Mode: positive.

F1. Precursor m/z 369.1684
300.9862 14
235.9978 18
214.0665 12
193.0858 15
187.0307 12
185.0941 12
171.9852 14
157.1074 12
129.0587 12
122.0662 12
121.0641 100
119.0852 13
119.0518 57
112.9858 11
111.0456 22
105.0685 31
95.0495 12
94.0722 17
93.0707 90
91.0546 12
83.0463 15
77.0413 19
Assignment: Ion formula probably C22H25O5+. Some main peaks are unassigned, so the spectrum may be mixed. tR 9.0 min.

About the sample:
Organism or sample type: Solanum tuberosum
Instrument: maXis Impact
Sample: strain: Atlantic; treatment: raw (unprocessed); material: potato tuber; flesh color: White; method: C18 reversed-phase, positive polarity, maXis Impact
Study: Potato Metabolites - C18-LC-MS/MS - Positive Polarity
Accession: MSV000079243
